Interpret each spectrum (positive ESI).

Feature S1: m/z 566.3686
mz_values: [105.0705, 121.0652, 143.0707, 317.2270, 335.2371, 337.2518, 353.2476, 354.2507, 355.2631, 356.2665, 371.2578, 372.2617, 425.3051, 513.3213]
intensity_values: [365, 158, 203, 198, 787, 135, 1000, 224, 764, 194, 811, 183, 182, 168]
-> Best ion formula, uncertain: C31H52NO8+. Eluted at 717 s.
Peak assignments: 105.0705 = C8H9+; 121.0652 = C8H9O+; 355.2631 = C24H35O2+; 371.2578 = C24H35O3+; 425.3051 = C28H41O3+; 513.3213 = C31H45O6+ (loss of 2 H2O + NH3)

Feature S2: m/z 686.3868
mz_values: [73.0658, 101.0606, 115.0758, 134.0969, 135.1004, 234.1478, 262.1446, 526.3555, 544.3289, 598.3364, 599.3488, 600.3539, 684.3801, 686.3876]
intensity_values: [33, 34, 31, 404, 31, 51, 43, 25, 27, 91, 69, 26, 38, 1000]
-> By mass alone: 134.0969 C9H12N+, 101.0606 C5H9O2+, 73.0658 C4H9O+. No confident formula. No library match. Eluted at 719 s.

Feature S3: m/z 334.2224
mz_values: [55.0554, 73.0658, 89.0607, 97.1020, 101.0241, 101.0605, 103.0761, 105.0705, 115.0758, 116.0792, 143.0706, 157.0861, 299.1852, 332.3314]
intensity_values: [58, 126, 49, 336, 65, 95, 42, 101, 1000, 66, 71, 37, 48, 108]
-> C16H32NO6+; most likely C16H28O6 as [M+NH4]+. No structure assigned. Eluted at 748 s.
Peak assignments: 55.0554 = C4H7+; 73.0658 = C4H9O+; 89.0607 = C4H9O2+; 97.1020 = C7H13+; 101.0241 = C4H5O3+; 101.0605 = C5H9O2+; 103.0761 = C5H11O2+; 105.0705 = C8H9+; 115.0758 = C6H11O2+; 299.1852 = C16H27O5+ (loss of H2O + NH3)

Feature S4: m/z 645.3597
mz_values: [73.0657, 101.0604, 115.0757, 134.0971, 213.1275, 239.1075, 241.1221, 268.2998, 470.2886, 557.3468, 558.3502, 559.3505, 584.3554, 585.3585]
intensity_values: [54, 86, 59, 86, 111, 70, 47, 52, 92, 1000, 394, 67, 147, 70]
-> Best ion formula, uncertain: C34H54NaO10+. Eluted at 749 s.
Peak assignments: 73.0657 = C4H9O+; 101.0604 = C5H9O2+; 115.0757 = C6H11O2+; 213.1275 = C15H17O+; 239.1075 = C16H15O2+

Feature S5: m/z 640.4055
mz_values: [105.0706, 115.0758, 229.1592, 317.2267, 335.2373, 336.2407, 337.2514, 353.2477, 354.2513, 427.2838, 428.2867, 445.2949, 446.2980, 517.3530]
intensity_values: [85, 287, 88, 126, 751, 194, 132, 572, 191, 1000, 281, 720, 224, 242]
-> By mass alone: 105.0706 C8H9+. No confident formula. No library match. Eluted at 750 s.

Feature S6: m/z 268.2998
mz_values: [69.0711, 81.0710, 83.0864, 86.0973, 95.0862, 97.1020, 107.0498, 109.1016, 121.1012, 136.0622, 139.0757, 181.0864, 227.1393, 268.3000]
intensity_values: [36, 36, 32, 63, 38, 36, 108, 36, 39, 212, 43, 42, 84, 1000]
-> C18H38N+; most likely C18H37N as [M+H]+. No structure assigned. Eluted at 753 s.

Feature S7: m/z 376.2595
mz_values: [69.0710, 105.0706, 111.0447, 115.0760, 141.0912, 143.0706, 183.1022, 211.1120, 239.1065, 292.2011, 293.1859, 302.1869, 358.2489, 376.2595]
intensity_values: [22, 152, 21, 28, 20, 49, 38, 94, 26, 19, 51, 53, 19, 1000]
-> C21H34N3O3+; most likely C21H33N3O3 as [M+H]+. No structure assigned. Eluted at 756 s.
Peak assignments: 69.0710 = C5H9+; 105.0706 = C8H9+; 111.0447 = C6H7O2+; 115.0760 = C6H11O2+; 141.0912 = C8H13O2+; 183.1022 = C10H15O3+; 293.1859 = C16H25N2O3+ (loss of C5H9N); 302.1869 = C17H24N3O2+ (loss of C4H10O); 358.2489 = C21H32N3O2+ (loss of H2O); 376.2595 = C21H34N3O3+ (precursor)
Ranked candidates for C21H33N3O3 [M+H]+: CC(C)(C)C(=O)Nc1cc(NC(=O)C(C)(C)C)cc(NC(=O)C(C)(C)C)c1 (0.24); something else (0.76)

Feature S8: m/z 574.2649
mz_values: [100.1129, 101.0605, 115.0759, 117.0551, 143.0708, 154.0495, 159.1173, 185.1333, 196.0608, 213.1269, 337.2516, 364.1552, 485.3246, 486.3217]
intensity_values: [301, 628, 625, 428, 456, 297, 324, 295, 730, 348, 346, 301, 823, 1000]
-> C30H40NO10+; most likely C30H39NO10 as [M+H]+. No structure assigned. A better scan would help confirm this. Eluted at 762 s.
Peak assignments: 100.1129 = C6H14N+; 101.0605 = C5H9O2+; 115.0759 = C6H11O2+; 117.0551 = C5H9O3+; 154.0495 = C7H8NO3+; 159.1173 = C12H15+; 185.1333 = C14H17+; 196.0608 = C9H10NO4+; 213.1269 = C15H17O+; 364.1552 = C22H22NO4+

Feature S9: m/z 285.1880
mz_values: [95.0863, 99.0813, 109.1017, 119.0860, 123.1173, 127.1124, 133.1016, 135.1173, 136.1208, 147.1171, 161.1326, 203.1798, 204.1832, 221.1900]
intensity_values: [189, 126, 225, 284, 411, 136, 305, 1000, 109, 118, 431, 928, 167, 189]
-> By mass alone: 135.1173 C10H15+, 123.1173 C9H15+, 109.1017 C8H13+, 99.0813 C6H11O+, 95.0863 C7H11+. Tentative formulas, best first: C16H29O2S+, score 0.20. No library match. Eluted at 763 s.

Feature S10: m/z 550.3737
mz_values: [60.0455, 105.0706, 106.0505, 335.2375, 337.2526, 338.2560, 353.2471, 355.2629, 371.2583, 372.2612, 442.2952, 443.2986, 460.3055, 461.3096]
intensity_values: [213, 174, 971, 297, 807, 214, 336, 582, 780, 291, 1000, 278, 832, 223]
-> Best ion formula, uncertain: C31H52NO7+. Eluted at 764 s.
Peak assignments: 60.0455 = C2H6NO+; 105.0706 = C8H9+; 106.0505 = C3H8NO3+; 355.2629 = C24H35O2+; 371.2583 = C24H35O3+; 442.2952 = C24H42O7+•; 460.3055 = C27H42NO5+ (loss of C4H10O2)

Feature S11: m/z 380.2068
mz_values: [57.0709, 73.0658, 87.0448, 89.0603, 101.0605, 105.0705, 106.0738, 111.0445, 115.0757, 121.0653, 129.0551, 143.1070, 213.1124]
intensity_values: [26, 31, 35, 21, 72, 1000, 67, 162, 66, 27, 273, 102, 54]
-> C20H30NO6+; most likely C20H26O6 as [M+NH4]+. No structure assigned. Eluted at 803 s.
Peak assignments: 101.0605 = C5H9O2+; 105.0705 = C8H9+; 111.0445 = C6H7O2+; 115.0757 = C6H11O2+; 129.0551 = C6H9O3+; 143.1070 = C8H15O2+; 213.1124 = C11H17O4+

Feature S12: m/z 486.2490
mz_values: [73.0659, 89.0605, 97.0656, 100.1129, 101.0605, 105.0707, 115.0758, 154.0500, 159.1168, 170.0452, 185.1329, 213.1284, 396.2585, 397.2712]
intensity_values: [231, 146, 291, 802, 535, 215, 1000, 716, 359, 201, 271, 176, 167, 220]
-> C27H36NO7+; most likely C27H35NO7 as [M+H]+. No structure assigned. Eluted at 805 s.
Peak assignments: 73.0659 = C4H9O+; 97.0656 = C6H9O+; 100.1129 = C6H14N+; 101.0605 = C5H9O2+; 105.0707 = C8H9+; 115.0758 = C6H11O2+; 154.0500 = C7H8NO3+; 159.1168 = C12H15+; 170.0452 = C7H8NO4+; 185.1329 = C14H17+; 213.1284 = C15H17O+

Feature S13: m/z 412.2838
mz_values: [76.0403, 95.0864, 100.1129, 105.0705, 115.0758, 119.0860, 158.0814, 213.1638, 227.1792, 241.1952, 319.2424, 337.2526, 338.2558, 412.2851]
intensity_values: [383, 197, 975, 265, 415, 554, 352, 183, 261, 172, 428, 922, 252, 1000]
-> Best ion formula, uncertain: C26H38NO3+. Eluted at 832 s.
Peak assignments: 76.0403 = C2H6NO2+; 95.0864 = C7H11+; 100.1129 = C6H14N+; 105.0705 = C8H9+; 115.0758 = C6H11O2+; 119.0860 = C9H11+; 158.0814 = C7H12NO3+; 213.1638 = C16H21+; 227.1792 = C17H23+; 241.1952 = C18H25+; 319.2424 = C24H31+ (loss of C2H7NO3); 337.2526 = C24H33O+ (loss of C2H5NO2); 412.2851 = C26H38NO3+ (precursor)

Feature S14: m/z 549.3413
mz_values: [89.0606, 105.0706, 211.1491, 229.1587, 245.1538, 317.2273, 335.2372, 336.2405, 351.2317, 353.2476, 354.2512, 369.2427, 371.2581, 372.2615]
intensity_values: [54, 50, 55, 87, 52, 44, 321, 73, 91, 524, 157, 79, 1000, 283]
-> C31H49O8+; most likely C31H48O8 as [M+H]+. No structure assigned. Eluted at 833 s.
Peak assignments: 105.0706 = C8H9+; 211.1491 = C16H19+; 229.1587 = C16H21O+; 245.1538 = C16H21O2+; 353.2476 = C24H33O2+; 369.2427 = C24H33O3+; 371.2581 = C24H35O3+

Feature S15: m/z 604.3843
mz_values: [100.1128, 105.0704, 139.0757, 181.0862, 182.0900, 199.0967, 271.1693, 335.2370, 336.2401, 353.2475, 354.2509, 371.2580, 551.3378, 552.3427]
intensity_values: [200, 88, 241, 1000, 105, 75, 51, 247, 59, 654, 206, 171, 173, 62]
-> Best ion formula, uncertain: C34H54NO8+. Eluted at 837 s.
Peak assignments: 105.0704 = C8H9+; 139.0757 = C8H11O2+; 181.0862 = C10H13O3+; 199.0967 = C10H15O4+; 271.1693 = C18H23O2+; 335.2370 = C24H31O+; 353.2475 = C24H33O2+; 371.2580 = C24H35O3+; 551.3378 = C34H47O6+ (loss of 2 H2O + NH3)

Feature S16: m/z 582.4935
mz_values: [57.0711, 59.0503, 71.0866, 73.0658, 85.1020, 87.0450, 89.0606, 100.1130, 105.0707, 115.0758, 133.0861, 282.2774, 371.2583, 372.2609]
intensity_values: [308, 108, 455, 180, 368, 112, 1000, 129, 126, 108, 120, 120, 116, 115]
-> [M+NH4]+ of C31H64O8; a weak lead is CCCCCCCCCCCCCCCCCOCCOCCOCCOCCOCCOCCOCCO or something close to it. Likely class: Organooxygen compounds. Eluted at 878 s.
Peak assignments: 57.0711 = C4H9+; 59.0503 = C3H7O+; 71.0866 = C5H11+; 73.0658 = C4H9O+; 85.1020 = C6H13+; 87.0450 = C4H7O2+; 105.0707 = C8H9+; 115.0758 = C6H11O2+
Ranked candidates for C31H64O8 [M+NH4]+: CCCCCCCCCCCCCCCCCOCCOCCOCCOCCOCCOCCOCCO (0.18); CCCCCCCCCCCCCCOCC(C)OCC(C)OCC(C)OCCOCCOCCOCCO (0.08); CCCCCCCCCCCCCCCOCC(C)OCC(C)OCCOCCOCCOCCOCCO (0.07); something else (0.67)

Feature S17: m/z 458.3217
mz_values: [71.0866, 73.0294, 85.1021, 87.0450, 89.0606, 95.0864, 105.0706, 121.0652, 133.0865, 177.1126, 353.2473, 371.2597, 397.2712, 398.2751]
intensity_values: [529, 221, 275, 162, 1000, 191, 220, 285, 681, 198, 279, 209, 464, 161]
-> By mass alone: 105.0706 C8H9+, 95.0864 C7H11+, 89.0606 C4H9O2+, 87.0450 C4H7O2+, 85.1021 C6H13+, 73.0294 C3H5O2+, 71.0866 C5H11+. Tentative formulas, best first: C23H44N3O6+, score 0.16. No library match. Eluted at 883 s.

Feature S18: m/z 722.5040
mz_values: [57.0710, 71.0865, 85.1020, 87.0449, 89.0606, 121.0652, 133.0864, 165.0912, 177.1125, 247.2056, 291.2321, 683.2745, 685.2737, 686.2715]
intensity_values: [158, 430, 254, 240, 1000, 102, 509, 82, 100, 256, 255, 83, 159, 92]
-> [M+NH4]+ of C37H68O12; a weak lead is CCCCCCCCCc1ccc(OCCOCCOCCOCCOCCOCCOCCOCCOCCOCCOCCO)cc1 or something close to it. Likely class: Phenol ethers. Eluted at 889 s.
Peak assignments: 57.0710 = C4H9+; 71.0865 = C5H11+; 85.1020 = C6H13+; 87.0449 = C4H7O2+; 89.0606 = C4H9O2+; 121.0652 = C8H9O+; 133.0864 = C6H13O3+; 165.0912 = C10H13O2+; 177.1125 = C8H17O4+; 247.2056 = C17H27O+; 291.2321 = C19H31O2+
Ranked candidates for C37H68O12 [M+NH4]+: CCCCCCCCCc1ccc(OCCOCCOCCOCCOCCOCCOCCOCCOCCOCCOCCO)cc1 (0.37); CCCCCCC(C)(C)c1ccc(OCCOCCOCCOCCOCCOCCOCCOCCOCCOCCOCCO)cc1 (0.11); CCC(C)CCC(CC)c1ccc(OCCOCCOCCOCCOCCOCCOCCOCCOCCOCCOCCO)cc1 (0.06); something else (0.46)

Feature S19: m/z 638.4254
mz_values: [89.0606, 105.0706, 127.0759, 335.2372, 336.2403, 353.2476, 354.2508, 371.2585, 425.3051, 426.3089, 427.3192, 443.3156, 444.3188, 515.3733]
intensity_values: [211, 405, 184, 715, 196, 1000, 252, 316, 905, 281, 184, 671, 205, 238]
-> By mass alone: 105.0706 C8H9+, 89.0606 C4H9O2+. No confident formula. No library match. Eluted at 897 s.

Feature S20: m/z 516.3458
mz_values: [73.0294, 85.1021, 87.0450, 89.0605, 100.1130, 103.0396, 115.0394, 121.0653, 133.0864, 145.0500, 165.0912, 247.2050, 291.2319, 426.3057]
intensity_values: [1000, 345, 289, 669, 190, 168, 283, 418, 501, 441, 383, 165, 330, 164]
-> By mass alone: 115.0394 C5H7O3+, 103.0396 C4H7O3+, 100.1130 C6H14N+, 89.0605 C4H9O2+, 87.0450 C4H7O2+, 85.1021 C6H13+, 73.0294 C3H5O2+. No confident formula. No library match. Eluted at 930 s.

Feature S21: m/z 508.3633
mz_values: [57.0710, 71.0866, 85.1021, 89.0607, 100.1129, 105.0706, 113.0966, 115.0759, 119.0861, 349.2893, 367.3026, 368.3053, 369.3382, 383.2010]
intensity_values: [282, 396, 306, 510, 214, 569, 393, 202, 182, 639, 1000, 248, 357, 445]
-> Best ion formula, uncertain: C29H50NO6+. Eluted at 932 s.
Peak assignments: 57.0710 = C4H9+; 71.0866 = C5H11+; 85.1021 = C6H13+; 105.0706 = C8H9+; 113.0966 = C7H13O+; 115.0759 = C6H11O2+; 119.0861 = C9H11+; 349.2893 = C26H37+; 367.3026 = C26H39O+; 369.3382 = C23H45O3+

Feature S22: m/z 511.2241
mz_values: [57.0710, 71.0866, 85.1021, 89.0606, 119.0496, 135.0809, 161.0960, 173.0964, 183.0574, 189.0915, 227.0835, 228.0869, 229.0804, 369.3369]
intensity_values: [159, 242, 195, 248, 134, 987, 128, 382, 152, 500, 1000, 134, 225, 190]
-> By mass alone: 89.0606 C4H9O2+, 85.1021 C6H13+, 71.0866 C5H11+, 57.0710 C4H9+. No confident formula. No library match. Eluted at 933 s.

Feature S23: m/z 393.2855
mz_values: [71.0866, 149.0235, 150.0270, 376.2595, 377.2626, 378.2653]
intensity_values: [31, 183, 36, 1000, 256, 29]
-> Best ion formula, uncertain: C21H37N4O3+. Eluted at 935 s.
Peak assignments: 149.0235 = C8H5O3+; 376.2595 = C21H34N3O3+ (loss of NH3)
Ranked candidates for C21H33N3O3 [M+NH4]+: CC(C)(C)C(=O)Nc1cc(NC(=O)C(C)(C)C)cc(NC(=O)C(C)(C)C)c1 (0.25); something else (0.75)

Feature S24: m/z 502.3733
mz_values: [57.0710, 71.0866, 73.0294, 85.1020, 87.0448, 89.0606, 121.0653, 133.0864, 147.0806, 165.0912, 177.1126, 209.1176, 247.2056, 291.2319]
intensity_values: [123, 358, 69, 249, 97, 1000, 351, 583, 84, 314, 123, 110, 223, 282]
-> [M+NH4]+ of C27H48O7; a weak lead is CCCCCCCCCc1ccc(OCCOCCOCCOCCOCCOCCO)cc1 or something close to it. Eluted at 936 s.
Peak assignments: 57.0710 = C4H9+; 71.0866 = C5H11+; 73.0294 = C3H5O2+; 85.1020 = C6H13+; 87.0448 = C4H7O2+; 121.0653 = C8H9O+; 147.0806 = C10H11O+; 165.0912 = C10H13O2+; 209.1176 = C12H17O3+; 247.2056 = C17H27O+
Ranked candidates for C27H48O7 [M+NH4]+: CCCCCCC(C)(C)c1ccc(OCCOCCOCCOCCOCCOCCO)cc1 (0.21); CCCCCCCCCc1ccc(OCCOCCOCCOCCOCCOCCO)cc1 (0.14); something else (0.65)

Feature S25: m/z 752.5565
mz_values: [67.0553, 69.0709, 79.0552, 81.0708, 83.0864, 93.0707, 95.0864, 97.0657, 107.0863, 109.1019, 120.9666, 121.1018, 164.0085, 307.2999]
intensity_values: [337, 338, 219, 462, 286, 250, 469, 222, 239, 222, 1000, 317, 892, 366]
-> Best ion formula, uncertain: C41H80NNaO7P+. Likely class: Glycerophospholipids. Another ion of the same compound would help confirm this. Eluted at 938 s.
Peak assignments: 67.0553 = C5H7+; 69.0709 = C5H9+; 79.0552 = C6H7+; 81.0708 = C6H9+; 83.0864 = C6H11+; 93.0707 = C7H9+; 95.0864 = C7H11+; 97.0657 = C6H9O+; 107.0863 = C8H11+; 109.1019 = C8H13+; 121.1018 = C9H13+; 164.0085 = C2H8NNaO4P+

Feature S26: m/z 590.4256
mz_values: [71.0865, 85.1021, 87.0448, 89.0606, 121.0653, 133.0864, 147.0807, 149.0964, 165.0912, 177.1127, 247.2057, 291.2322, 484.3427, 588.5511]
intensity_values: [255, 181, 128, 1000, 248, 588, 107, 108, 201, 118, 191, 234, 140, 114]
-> [M+NH4]+ of C31H56O9; a weak lead is CCCCCCCCCc1ccc(OCCOCCOCCOCCOCCOCCOCCOCCO)cc1 or something close to it. Eluted at 939 s.
Peak assignments: 71.0865 = C5H11+; 85.1021 = C6H13+; 87.0448 = C4H7O2+; 121.0653 = C8H9O+; 147.0807 = C10H11O+; 149.0964 = C10H13O+; 165.0912 = C10H13O2+; 247.2057 = C17H27O+; 291.2322 = C19H31O2+; 484.3427 = C27H48O7+•
Ranked candidates for C31H56O9 [M+NH4]+: CCCCCCCCCc1ccc(OCCOCCOCCOCCOCCOCCOCCOCCO)cc1 (0.42); CCCCCCC(C)(C)c1ccc(OCCOCCOCCOCCOCCOCCOCCOCCO)cc1 (0.07); CCC(C)CCC(CC)c1ccc(OCCOCCOCCOCCOCCOCCOCCOCCO)cc1 (0.03); something else (0.48)

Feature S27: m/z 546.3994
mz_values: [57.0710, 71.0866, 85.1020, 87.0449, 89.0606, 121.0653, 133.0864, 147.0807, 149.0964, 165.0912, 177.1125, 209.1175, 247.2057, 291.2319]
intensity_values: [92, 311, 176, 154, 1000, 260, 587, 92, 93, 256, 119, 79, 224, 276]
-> [M+NH4]+ of C29H52O8; a weak lead is CCCCCCCCCc1ccc(OCCOCCOCCOCCOCCOCCOCCO)cc1 or something close to it. Eluted at 941 s.
Peak assignments: 57.0710 = C4H9+; 71.0866 = C5H11+; 85.1020 = C6H13+; 87.0449 = C4H7O2+; 121.0653 = C8H9O+; 147.0807 = C10H11O+; 149.0964 = C10H13O+; 165.0912 = C10H13O2+; 209.1175 = C12H17O3+; 247.2057 = C17H27O+; 291.2319 = C19H31O2+
Ranked candidates for C29H52O8 [M+NH4]+: CCCCCCCCCc1ccc(OCCOCCOCCOCCOCCOCCOCCO)cc1 (0.22); CCCCCCC(C)(C)c1ccc(OCCOCCOCCOCCOCCOCCOCCO)cc1 (0.18); something else (0.60)

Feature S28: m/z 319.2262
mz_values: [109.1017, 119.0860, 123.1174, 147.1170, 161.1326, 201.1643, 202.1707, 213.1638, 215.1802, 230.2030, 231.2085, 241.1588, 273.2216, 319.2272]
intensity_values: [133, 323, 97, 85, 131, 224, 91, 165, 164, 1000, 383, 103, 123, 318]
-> C20H31O3+; most likely C20H30O3 as [M+H]+. No structure assigned. Eluted at 943 s.
Peak assignments: 109.1017 = C8H13+; 119.0860 = C9H11+; 123.1174 = C9H15+; 147.1170 = C11H15+; 161.1326 = C12H17+; 201.1643 = C15H21+; 213.1638 = C16H21+; 215.1802 = C16H23+; 230.2030 = C17H26+•; 241.1588 = C17H21O+ (loss of C3H10O2); 273.2216 = C19H29O+ (loss of CH2O2); 319.2272 = C20H31O3+ (precursor)

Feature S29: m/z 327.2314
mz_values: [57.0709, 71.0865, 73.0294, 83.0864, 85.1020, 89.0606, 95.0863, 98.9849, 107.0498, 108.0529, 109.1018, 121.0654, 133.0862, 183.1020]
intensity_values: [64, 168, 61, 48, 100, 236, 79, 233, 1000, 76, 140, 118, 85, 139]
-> C22H31O2+; most likely C22H30O2 as [M+H]+. No structure assigned. Eluted at 945 s.
Peak assignments: 57.0709 = C4H9+; 71.0865 = C5H11+; 73.0294 = C3H5O2+; 83.0864 = C6H11+; 85.1020 = C6H13+; 95.0863 = C7H11+; 107.0498 = C7H7O+; 109.1018 = C8H13+; 121.0654 = C8H9O+

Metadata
Organism or sample type: Fusarium fujikuroi
Acquired on: Q Exactive
Study design: Fusarium fujikuroi was grown in high- or low-nitrogen ICI medium, with or without conditioned medium from Ralstonia solanacearum GMI1000 or its ralsolamycin-deficient ΔrmyA mutant. The study asks how the bacterial lipopeptide ralsolamycin changes fungal secondary metabolite production.
Treatment: conditioned medium of R. solanacearum ΔrmyA mutant (no ralsolamycin)
Material: culture extract
Medium: high-nitrogen ICI medium (60 mM NH4NO3)
Data set: Fusarium
MassIVE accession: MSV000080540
